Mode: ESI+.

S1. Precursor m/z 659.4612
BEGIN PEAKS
> 139.123 = 32 (C8H15N2+)
> 205.133 = 21 (C12H17N2O+)
> 223.144 = 275 (C12H19N2O2+)
> 251.139 = 45 (C13H19N2O3+)
> 269.150 = 199 (C13H21N2O4+)
> 306.204 = 23 (C16H29NNaO3+)
> 331.198 = 26 (C17H28N2NaO3+)
> 333.142 = 100 (C15H22N2NaO5+)
> 334.127 = 47
> 335.197 = 27
> 335.269 = 34
> 353.208 = 64
> 357.252 = 40
> 381.275 = 83
> 417.273 = 49 (C22H38N2NaO4+)
> 443.326 = 52
> 465.333 = 58
> 487.316 = 68 (C26H44N2NaO5+)
> 547.335 = 61 (C28H48N2NaO7+)
> 577.457 = 62
> 599.441 = 261 (C34H60N2NaO5+ (loss of C2H4O2))
> 659.462 = 1000 (precursor)
END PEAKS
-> Tentative composition C36H64N2NaO7+. Confidence 0.59. Eluted at 6.0 min.

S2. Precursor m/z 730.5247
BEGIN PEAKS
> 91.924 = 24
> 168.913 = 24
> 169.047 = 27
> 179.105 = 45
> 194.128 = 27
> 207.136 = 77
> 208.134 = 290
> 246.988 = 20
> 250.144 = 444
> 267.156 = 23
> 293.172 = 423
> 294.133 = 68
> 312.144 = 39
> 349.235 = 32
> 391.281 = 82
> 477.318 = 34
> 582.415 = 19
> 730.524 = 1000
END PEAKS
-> Formula candidates: C41H73NNaO8+ 0.19. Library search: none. Eluted at 6.6 min.

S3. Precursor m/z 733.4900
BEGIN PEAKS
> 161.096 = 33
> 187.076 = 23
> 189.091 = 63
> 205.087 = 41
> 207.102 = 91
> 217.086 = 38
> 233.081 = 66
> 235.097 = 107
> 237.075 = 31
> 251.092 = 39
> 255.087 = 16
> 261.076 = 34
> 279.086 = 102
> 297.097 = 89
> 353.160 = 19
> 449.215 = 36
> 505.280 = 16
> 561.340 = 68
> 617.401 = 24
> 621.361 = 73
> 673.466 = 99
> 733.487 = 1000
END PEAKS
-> Mass differences fit C2H4O2 to 673.466. Formula candidates: C42H69O10+ 0.36. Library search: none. Eluted at 6.4 min.

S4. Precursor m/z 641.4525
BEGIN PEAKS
> 171.065 = 154 (C8H11O4+)
> 196.233 = 33
> 205.170 = 46 (C13H21N2+)
> 215.980 = 34
> 219.175 = 45 (C15H23O+)
> 220.179 = 46
> 257.119 = 43 (C16H17O3+)
> 260.315 = 36
> 289.190 = 45
> 317.185 = 74
> 335.197 = 80
> 361.967 = 35
> 365.194 = 52 (C18H30NaO6+)
> 474.371 = 33
> 477.320 = 1000
> 477.383 = 42 (C30H50N2NaO+)
> 550.709 = 37
> 641.454 = 301 (precursor)
END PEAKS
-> Tentative composition C36H62N2NaO6+. Another ion of the same compound would help confirm this. Confidence 0.60. Eluted at 5.9 min.

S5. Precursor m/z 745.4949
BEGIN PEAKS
> 252.987 = 50
> 265.996 = 45
> 277.155 = 51
> 305.149 = 180 (C12H27NaO5P+)
> 361.216 = 56
> 616.433 = 49
> 629.575 = 52
> 630.282 = 57
> 685.475 = 287 (C36H71NaO8P+ (loss of C2H4O2))
> 745.496 = 1000 (precursor)
END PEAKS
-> Tentative composition C38H75NaO10P+. This scan alone may not settle the call. Confidence 0.59. Eluted at 6.0 min.

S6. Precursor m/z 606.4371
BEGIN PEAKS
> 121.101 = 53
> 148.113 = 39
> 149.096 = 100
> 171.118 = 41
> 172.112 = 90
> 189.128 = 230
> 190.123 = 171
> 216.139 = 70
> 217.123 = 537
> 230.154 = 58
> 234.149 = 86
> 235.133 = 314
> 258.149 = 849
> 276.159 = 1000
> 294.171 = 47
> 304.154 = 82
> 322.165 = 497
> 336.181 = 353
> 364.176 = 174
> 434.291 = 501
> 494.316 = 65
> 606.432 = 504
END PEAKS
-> Formula candidates: C35H60NO7+ 0.60. Assuming C35H60NO7+: fragment formulas: 434.291 C25H40NO5+, 364.176 C19H26NO6+, 336.181 C18H26NO5+, 322.165 C17H24NO5+, 304.154 C17H22NO4+, 294.171 C16H24NO4+, 276.159 C16H22NO3+, 258.149 C16H20NO2+, 235.133 C14H19O3+, 234.149 C14H20NO2+, 230.154 C15H20NO+, 217.123 C14H17O2+, 216.139 C14H18NO+, 190.123 C12H16NO+, 189.128 C13H17O+, 172.112 C12H14N+, 171.118 C13H15+, 149.096 C10H13O+, 121.101 C9H13+. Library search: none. Eluted at 6.1 min.

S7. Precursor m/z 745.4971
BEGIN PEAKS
> 155.892 = 16
> 165.139 = 23
> 249.160 = 69
> 254.185 = 18
> 267.170 = 31
> 273.719 = 16
> 278.139 = 21
> 295.164 = 69
> 379.222 = 166
> 491.349 = 98
> 513.327 = 21
> 529.362 = 22
> 573.354 = 37 (C30H50N2NaO7+)
> 625.454 = 34 (C36H62N2NaO5+)
> 663.491 = 122
> 685.477 = 574 (C38H66N2NaO7+ (loss of C2H4O2))
> 745.498 = 1000 (precursor)
END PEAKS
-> C40H70N2NaO9+; most likely C40H70N2O9 as [M+Na]+. No structure assigned. Confidence 0.70. Eluted at 5.9 min.

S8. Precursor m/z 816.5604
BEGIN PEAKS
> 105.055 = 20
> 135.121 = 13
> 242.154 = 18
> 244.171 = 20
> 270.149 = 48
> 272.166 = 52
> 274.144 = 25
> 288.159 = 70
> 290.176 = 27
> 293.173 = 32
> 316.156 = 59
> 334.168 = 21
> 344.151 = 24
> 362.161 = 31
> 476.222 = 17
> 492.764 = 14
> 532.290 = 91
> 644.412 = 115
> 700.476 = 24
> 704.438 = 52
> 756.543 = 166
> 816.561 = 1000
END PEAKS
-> Mass differences fit C2H4O2 to 756.543. By mass alone: 105.055 C4H9O3+. No formula scored well. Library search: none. Eluted at 6.3 min.

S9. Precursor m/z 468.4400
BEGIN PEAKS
> 85.065 = 21
> 95.085 = 18
> 100.877 = 13
> 102.091 = 156 (C5H12NO+)
> 123.117 = 24
> 311.294 = 482 (C20H39O2+)
> 328.322 = 100 (C20H42NO2+)
> 368.353 = 720 (C23H46NO2+)
> 468.441 = 1000 (precursor)
END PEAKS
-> [M+H]+ of C29H57NO3; probably CCCCCCCCCCCCCCCCCC(=O)OCCN1C(C)(C)CC(O)CC1(C)C or a near isomer. Likely class: Fatty Acyls. Confidence 0.71. Eluted at 6.0 min.
Chance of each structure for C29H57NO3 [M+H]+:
  CCCCCCCCCCCCCCCCCC(=O)OCCN1C(C)(C)CC(O)CC1(C)C (0.71)
  none of these (0.29)

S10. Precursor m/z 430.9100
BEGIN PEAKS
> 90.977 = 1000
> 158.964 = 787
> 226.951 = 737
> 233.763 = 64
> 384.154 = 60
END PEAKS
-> Likely inorganic or metal-containing ion. Confidence 0.80. Eluted at 6.3 min.

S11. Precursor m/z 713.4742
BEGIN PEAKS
> 89.954 = 29
> 227.189 = 31
> 270.186 = 42
> 303.206 = 198 (C14H33NaO3P+)
> 305.176 = 45 (C18H25O4+)
> 317.188 = 47
> 317.221 = 220 (C15H35NaO3P+)
> 332.184 = 272
> 345.218 = 413
> 365.193 = 49 (C18H30NaO6+)
> 388.246 = 230
> 389.208 = 137
> 421.256 = 239 (C22H38NaO6+)
> 430.291 = 42
> 713.472 = 1000 (precursor)
END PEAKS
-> Tentative composition C37H71NaO9P+. Another ion of the same compound would help confirm this. Confidence 0.62. Eluted at 5.8 min.

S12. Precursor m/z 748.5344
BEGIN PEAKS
> 98.060 = 66 (C5H8NO+)
> 182.081 = 83 (C9H12NO3+)
> 193.050 = 12
> 200.092 = 83 (C9H14NO4+)
> 210.076 = 23 (C10H12NO4+)
> 211.060 = 44 (C10H11O5+)
> 228.087 = 106 (C10H14NO5+)
> 246.098 = 25 (C10H16NO6+)
> 312.215 = 37 (C15H31NNaO4+)
> 340.213 = 31 (C18H30NO5+)
> 358.225 = 20 (C18H32NO6+)
> 422.217 = 21 (C20H33NNaO7+)
> 442.280 = 23
> 446.326 = 27
> 464.263 = 30 (C23H39NNaO7+)
> 506.346 = 21
> 554.409 = 30 (C31H56NO7+)
> 576.386 = 74 (C31H55NNaO7+)
> 636.406 = 52 (C33H59NNaO9+)
> 666.531 = 46
> 688.514 = 329 (C39H71NNaO7+ (loss of C2H4O2))
> 748.534 = 1000 (precursor)
END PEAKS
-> Tentative composition C41H75NNaO9+. Confidence 0.68. Eluted at 6.5 min.

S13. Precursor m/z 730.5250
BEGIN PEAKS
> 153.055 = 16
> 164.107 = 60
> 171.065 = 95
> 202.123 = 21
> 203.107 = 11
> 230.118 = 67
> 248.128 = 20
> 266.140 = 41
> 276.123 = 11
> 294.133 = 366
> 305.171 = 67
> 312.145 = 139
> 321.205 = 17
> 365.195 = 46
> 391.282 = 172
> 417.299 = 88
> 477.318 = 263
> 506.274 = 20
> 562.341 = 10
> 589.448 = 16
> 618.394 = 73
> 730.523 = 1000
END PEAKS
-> Formula candidates: C41H73NNaO8+ 0.10. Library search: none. Eluted at 6.4 min.

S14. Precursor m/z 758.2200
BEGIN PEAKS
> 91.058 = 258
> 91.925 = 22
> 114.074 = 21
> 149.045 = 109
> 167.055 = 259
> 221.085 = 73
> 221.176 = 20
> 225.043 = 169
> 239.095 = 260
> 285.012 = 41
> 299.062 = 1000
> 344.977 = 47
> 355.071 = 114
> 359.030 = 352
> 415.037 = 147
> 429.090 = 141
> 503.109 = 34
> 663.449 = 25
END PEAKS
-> Likely siloxane background ion. Confidence 0.95. Eluted at 6.6 min.

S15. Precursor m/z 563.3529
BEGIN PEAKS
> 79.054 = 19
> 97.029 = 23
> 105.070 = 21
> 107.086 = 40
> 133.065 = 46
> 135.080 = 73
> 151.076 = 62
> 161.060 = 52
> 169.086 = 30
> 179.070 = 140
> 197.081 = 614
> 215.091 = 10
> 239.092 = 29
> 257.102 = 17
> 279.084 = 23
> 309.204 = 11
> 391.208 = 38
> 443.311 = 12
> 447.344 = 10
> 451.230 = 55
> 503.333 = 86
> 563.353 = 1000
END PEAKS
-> Mass differences fit C2H4O2 to 503.333. By mass alone: 107.086 C8H11+. No formula scored well. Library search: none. Eluted at 5.9 min.

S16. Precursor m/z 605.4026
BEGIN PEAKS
> 133.065 = 18 (C9H9O+)
> 135.080 = 6
> 151.075 = 18 (C9H11O2+)
> 161.060 = 41 (C10H9O2+)
> 179.070 = 39 (C10H11O3+)
> 189.054 = 13 (C11H9O3+)
> 197.081 = 14 (C10H13O4+)
> 207.066 = 76 (C11H11O4+)
> 225.076 = 234 (C11H13O5+)
> 243.086 = 14 (C11H15O6+)
> 281.139 = 18 (C15H21O5+)
> 321.131 = 28 (C15H22NaO6+)
> 381.151 = 7
> 433.257 = 84 (C23H38NaO6+)
> 433.310 = 5
> 493.277 = 99 (C25H42NaO8+)
> 510.753 = 5
> 545.382 = 121 (C31H54NaO6+ (loss of C2H4O2))
> 605.403 = 1000 (precursor)
END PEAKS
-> Tentative composition C33H58NaO8+. Confidence 0.67. Eluted at 6.2 min.

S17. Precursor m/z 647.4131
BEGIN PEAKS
> 107.086 = 41 (C8H11+)
> 121.101 = 29 (C9H13+)
> 203.124 = 29
> 216.764 = 31
> 235.133 = 320 (C14H19O3+)
> 237.949 = 28
> 243.789 = 25
> 263.128 = 138 (C15H19O4+)
> 280.305 = 26
> 281.138 = 245
> 362.910 = 28
> 440.484 = 28
> 475.268 = 106 (C25H40NaO7+)
> 512.976 = 27
> 535.289 = 36 (C27H44NaO9+)
> 587.395 = 128
> 647.414 = 1000 (precursor)
END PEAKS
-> Tentative composition C35H60NaO9+. Confidence 0.76. Eluted at 6.0 min.

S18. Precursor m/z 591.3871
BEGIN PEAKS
> 165.055 = 19 (C9H9O3+)
> 193.050 = 26 (C10H9O4+)
> 211.061 = 135 (C10H11O5+)
> 256.792 = 18
> 327.309 = 16
> 350.252 = 18
> 367.138 = 20 (C16H24NaO8+)
> 411.090 = 17
> 419.239 = 116 (C22H36NaO6+)
> 425.113 = 17
> 479.260 = 121 (C24H40NaO8+)
> 531.366 = 185 (C30H52NaO6+ (loss of C2H4O2))
> 591.387 = 1000 (precursor)
END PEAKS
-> C32H56NaO8+; most likely C32H56O8 as [M+Na]+. No structure assigned. Likely class: Carboxylic acids and derivatives. Confidence 0.88. Eluted at 6.1 min.

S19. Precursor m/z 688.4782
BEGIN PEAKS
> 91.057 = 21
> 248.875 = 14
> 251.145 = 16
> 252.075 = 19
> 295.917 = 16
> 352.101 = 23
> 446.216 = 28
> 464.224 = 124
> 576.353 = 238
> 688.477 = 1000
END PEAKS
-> Tentative composition C35H70NNaO8P+. What was isolated is the M+2 isotope of that ion. Eluted at 6.4 min.

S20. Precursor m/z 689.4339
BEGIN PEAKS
> 141.936 = 19
> 160.992 = 20
> 167.019 = 21 (C4H7O7+)
> 231.151 = 19 (C14H19N2O+)
> 237.134 = 19 (C10H21O6+)
> 249.162 = 62
> 351.228 = 29
> 370.125 = 20
> 379.225 = 29
> 435.287 = 81
> 469.984 = 21
> 547.414 = 40
> 569.394 = 94
> 607.433 = 127
> 629.415 = 455 (C34H58N2NaO7+ (loss of C2H4O2))
> 689.435 = 1000 (precursor)
END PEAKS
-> Tentative composition C36H62N2NaO9+. Confidence 0.57. Eluted at 5.7 min.

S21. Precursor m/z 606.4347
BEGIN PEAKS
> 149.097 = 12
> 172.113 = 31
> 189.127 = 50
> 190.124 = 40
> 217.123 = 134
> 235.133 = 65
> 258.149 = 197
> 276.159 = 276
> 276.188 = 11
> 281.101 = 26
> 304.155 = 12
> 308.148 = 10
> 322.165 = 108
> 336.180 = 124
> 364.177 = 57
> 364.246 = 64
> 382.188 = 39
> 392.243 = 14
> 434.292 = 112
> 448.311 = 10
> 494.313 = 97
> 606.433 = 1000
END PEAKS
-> By mass alone: 172.113 C12H14N+. Formula candidates: C35H60NO7+ 0.26. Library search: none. Eluted at 6.0 min.

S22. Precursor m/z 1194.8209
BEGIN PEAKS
> 83.049 = 47 (C5H7O+)
> 107.049 = 132 (C7H7O+)
> 149.060 = 105 (C9H9O2+)
> 163.112 = 271 (C11H15O+)
> 203.107 = 97 (C13H15O2+)
> 203.143 = 22
> 205.123 = 119 (C13H17O2+)
> 219.175 = 1000 (C15H23O+)
> 259.169 = 469 (C17H23O2+)
> 260.173 = 249
> 284.953 = 22
> 415.176 = 42 (C23H27O7+)
> 461.953 = 25
> 471.238 = 28
> 563.229 = 545
> 619.292 = 297
> 675.359 = 207
> 729.291 = 196 (C41H45O12+)
> 731.419 = 198 (C44H59O9+)
> 785.351 = 40
> 787.475 = 28
> 793.829 = 24
END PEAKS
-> Tentative composition C73H112NO12+. Another ion of the same compound would help confirm this. Confidence 0.85. Eluted at 6.7 min.

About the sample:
Sample origin: Bacillus subtilis
Instrument: Q Exactive
Medium: LB
Material: whole cells
Data set: Bacilus subtilis fungus interaction II
Tags: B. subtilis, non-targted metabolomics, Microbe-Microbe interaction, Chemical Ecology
